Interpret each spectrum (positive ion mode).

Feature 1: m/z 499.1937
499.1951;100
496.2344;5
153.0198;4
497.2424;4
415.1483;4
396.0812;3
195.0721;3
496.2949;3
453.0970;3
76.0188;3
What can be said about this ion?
Tentative composition C25H32NaO9+. A better scan would help confirm this. Observed at 154 s.

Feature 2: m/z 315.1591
279.1385;100 C19H19O2+ (loss of 2 H2O)
211.0761;79
280.1431;44
297.1486;29 C19H21O3+ (loss of H2O)
225.0916;23 C15H13O2+ (loss of C4H10O2)
237.0874;14
107.0534;13
207.1547;10
133.0633;8
241.0849;7 C15H13O3+ (loss of C4H10O)
Identity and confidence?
Tentative composition C19H23O4+. A better scan would help confirm this. Observed at 155 s.

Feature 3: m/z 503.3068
133.0850;100 C6H13O3+ from *CCOCCOCCO
89.0593;89 C4H9O2+ from *CCOCCO
503.3055;78 C22H47O12+ (precursor)
177.1133;58
221.1345;12
134.0883;11
178.1176;11
415.2575;11
87.0421;10
221.1570;9
Which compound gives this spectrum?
Likely undecaethylene glycol, OCCOCCOCCOCCOCCOCCOCCOCCOCCOCCOCCO (C22H46O12, [M+H]+). A better scan would help confirm this. Observed at 157 s.
Structure candidates for C22H46O12 [M+H]+, most likely first: undecaethylene glycol, OCCOCCOCCOCCOCCOCCOCCOCCOCCOCCOCCO, p=78%; other, p=22%

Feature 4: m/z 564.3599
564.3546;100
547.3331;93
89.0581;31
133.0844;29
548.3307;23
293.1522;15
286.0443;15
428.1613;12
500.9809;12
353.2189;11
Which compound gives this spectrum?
The ion is C24H54NO13+. A better scan would help confirm this. Observed at 162 s.

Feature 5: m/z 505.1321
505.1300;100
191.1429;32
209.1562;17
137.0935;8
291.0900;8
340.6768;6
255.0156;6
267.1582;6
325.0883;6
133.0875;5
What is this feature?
Tentative composition C22H26NaO12+. A better scan would help confirm this. Observed at 162 s.

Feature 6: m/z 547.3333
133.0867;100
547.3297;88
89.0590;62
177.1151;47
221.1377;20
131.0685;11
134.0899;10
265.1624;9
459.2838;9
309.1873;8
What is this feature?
The ion is C24H51O13+. A better scan would help confirm this. Observed at 163 s.

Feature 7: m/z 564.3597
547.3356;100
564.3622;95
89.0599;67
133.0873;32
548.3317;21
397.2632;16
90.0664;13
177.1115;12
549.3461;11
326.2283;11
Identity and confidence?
Low-mass fragments fit 89.0599 C4H9O2+. Often a marker: 89.0599 (polyethylene glycol unit); isomers are possible. Observed at 163 s.

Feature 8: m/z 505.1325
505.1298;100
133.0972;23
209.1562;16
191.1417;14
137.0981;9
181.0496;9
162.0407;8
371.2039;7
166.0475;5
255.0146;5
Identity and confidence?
Tentative composition C22H26NaO12+. A better scan would help confirm this. Observed at 163 s.

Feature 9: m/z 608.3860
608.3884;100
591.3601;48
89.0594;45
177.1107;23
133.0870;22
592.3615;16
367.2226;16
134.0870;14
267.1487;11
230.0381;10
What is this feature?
Precursor loses NH3 to 591.3601. Low-mass fragments fit 89.0594 C4H9O2+. Often a marker: 89.0594 (polyethylene glycol unit); isomers are possible. Observed at 167 s.

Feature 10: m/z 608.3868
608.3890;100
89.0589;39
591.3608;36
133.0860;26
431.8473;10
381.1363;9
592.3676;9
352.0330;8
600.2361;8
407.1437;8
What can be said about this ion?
Precursor loses NH3 to 591.3608. Low-mass fragments fit 133.0860 C6H13O3+, 89.0589 C4H9O2+. Often a marker: 133.0860 (polyethylene glycol unit), 89.0589 (polyethylene glycol unit); isomers are possible. Observed at 167 s.

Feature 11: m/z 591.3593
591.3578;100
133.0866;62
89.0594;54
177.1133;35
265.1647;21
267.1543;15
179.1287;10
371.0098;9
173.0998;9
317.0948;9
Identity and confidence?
Likely HO-PEG13-OH, OCCOCCOCCOCCOCCOCCOCCOCCOCCOCCOCCOCCOCCO (C26H54O14, [M+H]+). Observed at 168 s.

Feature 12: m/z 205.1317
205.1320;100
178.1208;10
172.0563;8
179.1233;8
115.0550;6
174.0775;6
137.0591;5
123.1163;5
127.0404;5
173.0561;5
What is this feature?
The ion is C10H18N2NaO+. A better scan would help confirm this. Observed at 178 s.

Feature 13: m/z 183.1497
156.1385;100 C9H18NO+ (loss of HCN)
183.1486;47 C10H19N2O+ (precursor)
165.0902;13
157.1399;10
179.1947;9
161.0669;9
159.9664;8
161.0940;7
142.9630;5
85.0646;5 C5H9O+ (loss of C5H10N2)
Which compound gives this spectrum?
Likely formula C10H18N2O ([M+H]+, ion C10H19N2O+). A better scan would help confirm this. Observed at 178 s.

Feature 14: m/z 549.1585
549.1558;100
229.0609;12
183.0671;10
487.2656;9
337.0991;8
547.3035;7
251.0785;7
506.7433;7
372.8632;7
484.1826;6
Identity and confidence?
Tentative composition C24H30NaO13+. Another ion of the same compound would help confirm this. Observed at 187 s.

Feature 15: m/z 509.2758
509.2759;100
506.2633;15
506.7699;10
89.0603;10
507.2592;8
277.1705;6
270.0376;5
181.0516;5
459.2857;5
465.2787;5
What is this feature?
Low-mass fragments fit 89.0603 C4H9O2+. Often a marker: 89.0603 (polyethylene glycol unit); isomers are possible. Observed at 189 s.

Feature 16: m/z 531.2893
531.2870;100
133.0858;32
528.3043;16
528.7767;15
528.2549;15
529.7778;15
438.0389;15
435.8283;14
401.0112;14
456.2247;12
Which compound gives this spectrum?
Low-mass fragments fit 133.0858 C6H13O3+. Often a marker: 133.0858 (polyethylene glycol unit); isomers are possible. Observed at 192 s.

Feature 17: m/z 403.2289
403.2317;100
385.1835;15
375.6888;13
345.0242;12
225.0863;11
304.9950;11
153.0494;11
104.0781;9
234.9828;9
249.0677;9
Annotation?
Tentative composition C24H35O3S+. A better scan would help confirm this. Observed at 197 s.

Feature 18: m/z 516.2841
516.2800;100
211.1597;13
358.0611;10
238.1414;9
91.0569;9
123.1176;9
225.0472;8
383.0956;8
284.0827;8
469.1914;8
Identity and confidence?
Tentative composition C22H46NO10S+. A better scan would help confirm this. Observed at 197 s.

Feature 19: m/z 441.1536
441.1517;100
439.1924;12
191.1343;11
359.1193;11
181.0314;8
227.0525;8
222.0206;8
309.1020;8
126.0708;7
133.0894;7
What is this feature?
Tentative composition C22H26NaO8+. A better scan would help confirm this. Observed at 208 s.

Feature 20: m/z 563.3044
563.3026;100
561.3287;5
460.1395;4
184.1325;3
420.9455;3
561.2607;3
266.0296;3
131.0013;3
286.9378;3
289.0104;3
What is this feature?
The ion is C25H48NaO12+. Another ion of the same compound would help confirm this. Observed at 222 s.

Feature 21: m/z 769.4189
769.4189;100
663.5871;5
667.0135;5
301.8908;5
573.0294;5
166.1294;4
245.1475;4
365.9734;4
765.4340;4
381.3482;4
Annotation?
Tentative composition C34H66NaO17+. Another ion of the same compound would help confirm this. Observed at 222 s.

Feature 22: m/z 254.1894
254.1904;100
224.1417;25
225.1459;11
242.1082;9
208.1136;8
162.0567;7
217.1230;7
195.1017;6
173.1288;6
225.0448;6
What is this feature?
Tentative composition C18H24N+. A better scan would help confirm this. Observed at 225 s.

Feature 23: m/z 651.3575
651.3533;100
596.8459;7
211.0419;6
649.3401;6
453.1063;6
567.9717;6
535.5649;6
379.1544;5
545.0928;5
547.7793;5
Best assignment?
The ion is C29H56NaO14+. Another ion of the same compound would help confirm this. Observed at 227 s.

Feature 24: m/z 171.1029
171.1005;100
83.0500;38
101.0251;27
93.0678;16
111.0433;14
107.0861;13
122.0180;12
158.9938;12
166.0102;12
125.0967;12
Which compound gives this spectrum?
Precursor loses CH2O2 to 125.0967, CH2O2 + H2O to 107.0861. Observed at 231 s.

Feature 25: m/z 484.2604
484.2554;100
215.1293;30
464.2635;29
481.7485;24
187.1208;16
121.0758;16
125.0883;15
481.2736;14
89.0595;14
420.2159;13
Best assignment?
Low-mass fragments fit 121.0758 C7H9N2+, 89.0595 C4H9O2+. Often a marker: 89.0595 (polyethylene glycol unit); isomers are possible. Observed at 231 s.

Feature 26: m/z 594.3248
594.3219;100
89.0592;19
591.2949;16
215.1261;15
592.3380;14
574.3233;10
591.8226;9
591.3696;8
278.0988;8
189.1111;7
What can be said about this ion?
Low-mass fragments fit 89.0592 C4H9O2+. Often a marker: 89.0592 (polyethylene glycol unit); isomers are possible. Observed at 238 s.

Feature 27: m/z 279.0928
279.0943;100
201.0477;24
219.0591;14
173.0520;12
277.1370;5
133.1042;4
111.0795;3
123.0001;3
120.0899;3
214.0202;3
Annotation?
The ion is C18H16OP+. Observed at 259 s.

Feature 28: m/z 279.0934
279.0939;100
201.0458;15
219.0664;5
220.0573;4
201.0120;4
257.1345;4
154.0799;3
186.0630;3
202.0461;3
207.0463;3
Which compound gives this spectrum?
Tentatively Triphenylphosphine oxide, O=P(c1ccccc1)(c1ccccc1)c1ccccc1 (C18H15OP, [M+H]+). Observed at 260 s.

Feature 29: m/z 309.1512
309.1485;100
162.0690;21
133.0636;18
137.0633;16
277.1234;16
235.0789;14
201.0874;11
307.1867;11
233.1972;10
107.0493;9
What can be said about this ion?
Low-mass fragments fit 107.0493 C7H7O+. Observed at 277 s.

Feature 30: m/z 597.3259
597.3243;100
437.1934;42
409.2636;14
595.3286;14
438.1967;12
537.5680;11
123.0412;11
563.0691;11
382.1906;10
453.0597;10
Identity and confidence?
Tentative composition C29H50NaO11+. A better scan would help confirm this. Observed at 300 s.

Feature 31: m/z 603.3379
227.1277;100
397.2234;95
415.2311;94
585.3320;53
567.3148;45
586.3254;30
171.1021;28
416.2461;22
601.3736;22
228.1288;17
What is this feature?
Tentative composition C30H51O12+. Another ion of the same compound would help confirm this. Observed at 304 s.

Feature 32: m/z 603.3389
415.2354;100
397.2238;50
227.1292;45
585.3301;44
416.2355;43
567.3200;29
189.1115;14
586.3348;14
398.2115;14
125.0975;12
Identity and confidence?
Tentative composition C30H51O12+. Another ion of the same compound would help confirm this. Observed at 305 s.

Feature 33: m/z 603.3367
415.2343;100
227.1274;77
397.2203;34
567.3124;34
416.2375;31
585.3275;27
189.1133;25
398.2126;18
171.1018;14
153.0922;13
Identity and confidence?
The ion is C30H51O12+. A better scan would help confirm this. Observed at 306 s.

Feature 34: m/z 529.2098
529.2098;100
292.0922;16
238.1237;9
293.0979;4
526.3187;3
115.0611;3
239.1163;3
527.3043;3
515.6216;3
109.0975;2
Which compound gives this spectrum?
Tentative composition C32H30N2NaO4+. Observed at 337 s.
